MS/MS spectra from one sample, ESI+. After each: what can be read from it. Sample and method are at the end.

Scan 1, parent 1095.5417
70.065/4 C4H8N+
256.145/31
261.160/17 C15H21N2O2+
284.140/38
352.167/11
449.219/84
516.297/6
709.371/100
Annotation: C63H71N10O8+; most likely C63H70N10O8 as [M+H]+. No structure assigned. (p = 0.75). Retention 545 s.

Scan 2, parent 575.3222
81.070/16 C6H9+
130.065/58 C9H8N+
136.076/77 C8H10NO+
144.080/45 C10H10N+
159.092/30 C10H11N2+
170.097/13 C12H12N+
181.097/19 C9H13N2O2+
182.097/11 C13H12N+
184.112/21 C13H14N+
191.082/35 C10H11N2O2+
196.112/11 C14H14N+
252.175/37 C18H22N+
259.108/19 C14H15N2O3+
266.190/78 C19H24N+
268.207/13 C19H26N+
278.191/30 C20H24N+
350.150/16 C20H20N3O3+
412.259/11
439.198/21 C23H27N4O5+ (loss of C10H16)
458.280/58 C29H36N3O2+ (loss of C4H7NO3)
486.274/50 C30H36N3O3+ (loss of C3H7NO2)
575.322/100 precursor
Annotation: [M+H]+ of C33H42N4O5; a weak lead is CC(C)=CCCC(C)=CCC12CC(C(=O)NC(C)C(=O)O)N(C(=O)C(N)Cc3ccc(O)cc3)C1Nc1ccccc12 or something close to it. (p = 0.50). Retention 567 s.
Chance of each structure for C33H42N4O5 [M+H]+: CC(C)=CCCC(C)=CCC12CC(C(=O)NC(C)C(=O)O)N(C(=O)C(N)Cc3ccc(O)cc3)C1Nc1ccccc12, p=0.50 | CC(C)=CCCC(C)=CCC12CC(C(=O)NC(Cc3ccc(O)cc3)C(=O)NC(C)C(=O)O)NC1Nc1ccccc12 (in silico), p=0.05 | other, p=0.45

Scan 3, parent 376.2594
125.071/3 C6H9N2O+
191.118/1 C11H15N2O+ (loss of C10H19NO2)
209.129/14 C11H17N2O2+ (loss of C10H17NO)
210.131/2
218.129/7 C12H16N3O+ (loss of C9H18O2)
275.175/9 C16H23N2O2+ (loss of C5H11NO)
292.202/17 C16H26N3O2+ (loss of C5H8O)
302.186/14 C17H24N3O2+ (loss of C4H10O)
358.249/1 C21H32N3O2+ (loss of H2O)
376.259/100 precursor
Annotation: [M+H]+ of C21H33N3O3; best candidate, uncertain: CC(C)(C)C(=O)Nc1cc(NC(=O)C(C)(C)C)cc(NC(=O)C(C)(C)C)c1. (p = 0.69). Retention 568 s.
Chance of each structure for C21H33N3O3 [M+H]+: CC(C)(C)C(=O)Nc1cc(NC(=O)C(C)(C)C)cc(NC(=O)C(C)(C)C)c1, p=0.69 | other, p=0.31

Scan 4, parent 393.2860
292.203/13 C16H26N3O2+ (loss of C5H11NO)
302.187/23
376.259/100 C21H34N3O3+ (loss of NH3)
Annotation: [M+NH4]+ of C21H33N3O3; best candidate, uncertain: CC(C)(C)C(=O)Nc1cc(NC(=O)C(C)(C)C)cc(NC(=O)C(C)(C)C)c1. (p = 0.65). Retention 568 s.
Chance of each structure for C21H33N3O3 [M+NH4]+: CC(C)(C)C(=O)Nc1cc(NC(=O)C(C)(C)C)cc(NC(=O)C(C)(C)C)c1, p=0.65 | other, p=0.35

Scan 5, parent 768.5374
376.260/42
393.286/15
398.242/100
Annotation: Tentative composition C42H70N7O6+. This ion alone may not settle the call. (p = 0.62). Retention 574 s.

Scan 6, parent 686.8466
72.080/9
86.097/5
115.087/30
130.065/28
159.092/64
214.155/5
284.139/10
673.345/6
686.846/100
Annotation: Small ions: 115.087 C5H11N2O+, 86.097 C5H12N+, 72.080 C4H10N+. Retention 644 s.

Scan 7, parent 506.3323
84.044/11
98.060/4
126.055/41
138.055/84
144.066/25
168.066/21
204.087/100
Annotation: Formula candidates: C25H48NO9+ (score 0.41, explains 100%). Retention 646 s.

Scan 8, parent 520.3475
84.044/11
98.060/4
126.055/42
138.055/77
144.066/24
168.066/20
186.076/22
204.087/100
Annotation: Formula candidates: C26H50NO9+ (score 0.41, explains 100%). Retention 679 s.

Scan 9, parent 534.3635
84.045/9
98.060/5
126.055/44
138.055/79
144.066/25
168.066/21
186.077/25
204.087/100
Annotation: Formula candidates: C27H52NO9+ (score 0.34, explains 100%). Retention 722 s.

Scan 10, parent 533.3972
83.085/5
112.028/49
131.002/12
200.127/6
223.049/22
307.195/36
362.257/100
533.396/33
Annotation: Formula candidates: C28H57N2O5S+ (score 0.13, explains 100%). Retention 854 s.

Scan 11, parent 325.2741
69.070/4 C5H9+
83.086/11 C6H11+
95.086/10 C7H11+
121.102/5 C9H13+
325.274/100 precursor
Annotation: Tentative composition C20H37O3+. (p = 0.87). Retention 854 s.
Chance of each structure for C20H36O3 [M+H]+: CC(=O)OC1CCCC2(C)C(C(C)CCCC(C)(C)O)CCC12, p=0.08 | CC(=O)OC1CCCC2(C)C(C(C)CCC(O)C(C)C)CCC12, p=0.04 | CC(=O)OC1(C(C)CCCC(C)(C)O)CCC2CCCCC21C, p=0.04 | other, p=0.84

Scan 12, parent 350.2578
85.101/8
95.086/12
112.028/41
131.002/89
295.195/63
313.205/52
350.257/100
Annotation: Small ions: 95.086 C7H11+, 85.101 C6H13+. Retention 884 s.

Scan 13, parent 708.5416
70.066/4 C4H8N+
115.087/13
137.133/6 C10H17+
180.087/56 C6H14NO5+
222.098/28 C8H16NO6+
708.539/100 precursor
Annotation: Likely Bacteriohopanetetrol carbapseudopentose ether, CC(CCC(O)C(O)C(O)COC1C(N)C(O)C(O)C1(O)CO)C1CCC2(C)C1CCC1(C)C2CCC2C3(C)CCCC(C)(C)C3CCC21C or a close isomer (C41H73NO8, [M+H]+). Likely class: Prenol lipids. (p = 0.80). Retention 906 s.
Chance of each structure for C41H73NO8 [M+H]+: Bacteriohopanetetrol carbapseudopentose ether, CC(CCC(O)C(O)C(O)COC1C(N)C(O)C(O)C1(O)CO)C1CCC2(C)C1CCC1(C)C2CCC2C3(C)CCCC(C)(C)C3CCC21C, p=0.14 | other, p=0.86

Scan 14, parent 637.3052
83.049/4 C5H7O+
147.117/19 C11H15+
163.016/3
239.047/11
295.110/4
337.024/73
338.028/8
393.087/60 C15H23O8P2+
394.091/9
469.118/11 C21H27O8P2+ (loss of C12H24)
525.181/25 C25H35O8P2+ (loss of C8H16)
581.244/34 C29H43O8P2+ (loss of C4H8)
637.306/100 precursor
Annotation: Tentative composition C33H51O8P2+. This scan alone may not settle the call. (p = 0.75). Retention 949 s.

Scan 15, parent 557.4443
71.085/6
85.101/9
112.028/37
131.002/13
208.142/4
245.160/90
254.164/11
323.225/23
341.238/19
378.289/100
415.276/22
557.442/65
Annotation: Small ions: 85.101 C6H13+, 71.085 C5H11+. Retention 978 s.

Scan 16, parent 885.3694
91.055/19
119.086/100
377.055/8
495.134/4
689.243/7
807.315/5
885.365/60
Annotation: Small ions: 119.086 C9H11+, 91.055 C7H7+. Often a marker: 91.055 (benzyl or tropylium); isomers are possible. Retention 1080 s.

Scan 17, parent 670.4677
85.101/5 C6H13+
95.086/8 C7H11+
107.086/6 C8H11+
119.086/100 C9H11+
129.055/7 C6H9O3+
135.081/16 C9H11O+
239.238/11 C16H31O+
385.295/25 C22H41O5+
519.368/27 C31H51O6+ (loss of C9H13NO)
653.440/19 C40H61O7+ (loss of NH3)
Annotation: Tentative composition C40H64NO7+. (p = 0.70). Retention 1154 s.
Chance of each structure for C40H60O7 [M+NH4]+: CCCCCCCCCCCCCCCC(=O)OCC(O)C1OC(c2ccc(C)c(C)c2)OC2COC(c3ccc(C)c(C)c3)OC21 (in silico), p=0.11 | CCCCCCCCCCCCCCCC(=O)OC(CO)C1OC(c2ccc(C)c(C)c2)OC2COC(c3ccc(C)c(C)c3)OC21 (in silico), p=0.03 | other, p=0.86

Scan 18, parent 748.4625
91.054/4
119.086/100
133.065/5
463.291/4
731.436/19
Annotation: Losses from the precursor: NH3 to 731.436. Formula candidates: C41H66NO11+ (score 0.39, explains 100%); C47H62N3O5+ (score 0.10, explains 100%). Retention 1165 s.

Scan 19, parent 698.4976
95.086/9 C7H11+
111.044/13 C6H7O2+
119.086/100 C9H11+
129.055/7 C6H9O3+
135.081/16 C9H11O+
413.327/25 C24H45O5+
529.389/7 C33H53O5+ (loss of C9H15NO2)
547.399/26 C33H55O6+ (loss of C9H13NO)
681.472/18 C42H65O7+ (loss of NH3)
Annotation: Tentative composition C42H68NO7+. (p = 0.64). Retention 1202 s.
Chance of each structure for C42H64O7 [M+NH4]+: CCCCCCCCCCCCCCCCCC(=O)OCC(O)C1OC(c2ccc(C)c(C)c2)OC2COC(c3ccc(C)c(C)c3)OC21, p=0.33 | other, p=0.67

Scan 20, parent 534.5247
264.269/100 C18H34N+
282.279/11 C18H36NO+
534.524/35 precursor
Annotation: Tentatively the lipid Cer 35:1;O2 (C35H69NO3, [M+H-H2O]+). (p = 0.59). Retention 1337 s.

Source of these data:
Source: Burkholderia cenocepacia
MS platform: impact II
Study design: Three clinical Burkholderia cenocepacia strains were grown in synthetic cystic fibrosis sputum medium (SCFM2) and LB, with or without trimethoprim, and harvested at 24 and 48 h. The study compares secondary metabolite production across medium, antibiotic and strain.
Medium: SCFM2
Strain: K56-2
Treatment: vehicle (DMSO)
Time: 48 h
Extract: ethyl acetate liquid-liquid
Title: Burkholderia trimethoprim SCFM2vsLB
